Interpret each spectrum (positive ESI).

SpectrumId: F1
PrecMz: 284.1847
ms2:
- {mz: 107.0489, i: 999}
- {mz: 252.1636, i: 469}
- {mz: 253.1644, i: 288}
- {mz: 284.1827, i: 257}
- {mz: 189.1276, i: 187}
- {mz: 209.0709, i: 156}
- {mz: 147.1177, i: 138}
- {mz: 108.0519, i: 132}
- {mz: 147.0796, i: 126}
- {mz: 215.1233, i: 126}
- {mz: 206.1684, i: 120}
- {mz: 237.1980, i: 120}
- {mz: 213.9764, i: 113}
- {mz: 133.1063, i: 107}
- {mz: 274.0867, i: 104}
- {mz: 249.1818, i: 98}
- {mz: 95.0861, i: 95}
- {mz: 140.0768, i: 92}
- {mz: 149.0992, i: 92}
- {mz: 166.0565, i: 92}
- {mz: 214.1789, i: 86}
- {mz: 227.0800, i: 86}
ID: Best ion formula, uncertain: C15H26NO4+. This scan alone may not settle the call. tR 214 s.

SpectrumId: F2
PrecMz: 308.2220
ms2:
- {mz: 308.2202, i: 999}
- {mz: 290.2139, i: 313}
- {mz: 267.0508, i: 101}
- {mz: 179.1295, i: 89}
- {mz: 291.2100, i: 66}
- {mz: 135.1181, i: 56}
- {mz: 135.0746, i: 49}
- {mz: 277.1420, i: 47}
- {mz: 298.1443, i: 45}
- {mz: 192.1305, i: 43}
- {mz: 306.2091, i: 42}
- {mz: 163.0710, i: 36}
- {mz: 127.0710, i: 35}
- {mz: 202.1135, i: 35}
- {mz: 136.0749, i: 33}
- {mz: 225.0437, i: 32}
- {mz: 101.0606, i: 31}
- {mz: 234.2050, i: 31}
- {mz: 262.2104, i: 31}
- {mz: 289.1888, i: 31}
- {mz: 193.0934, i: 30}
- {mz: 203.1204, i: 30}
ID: Ion C18H30NO3+, likely [M+H]+ of C18H29NO3; structure open. tR 214 s.

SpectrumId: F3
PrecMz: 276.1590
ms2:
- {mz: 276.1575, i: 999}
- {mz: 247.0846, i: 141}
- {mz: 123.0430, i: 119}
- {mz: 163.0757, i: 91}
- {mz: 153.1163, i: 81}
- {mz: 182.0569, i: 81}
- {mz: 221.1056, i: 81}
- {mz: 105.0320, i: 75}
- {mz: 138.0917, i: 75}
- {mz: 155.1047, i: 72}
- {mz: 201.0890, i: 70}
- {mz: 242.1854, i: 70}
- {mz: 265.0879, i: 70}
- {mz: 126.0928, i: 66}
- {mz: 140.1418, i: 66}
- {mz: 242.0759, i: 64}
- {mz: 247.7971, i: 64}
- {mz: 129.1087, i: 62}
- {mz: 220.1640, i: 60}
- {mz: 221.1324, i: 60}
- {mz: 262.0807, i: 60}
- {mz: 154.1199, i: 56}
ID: Best ion formula, uncertain: C16H22NO3+. This scan alone may not settle the call. tR 215 s.

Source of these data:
Species: Homo sapiens
Instrument: maXis
Material: feces
Data set: Danone fermentation study
Accession: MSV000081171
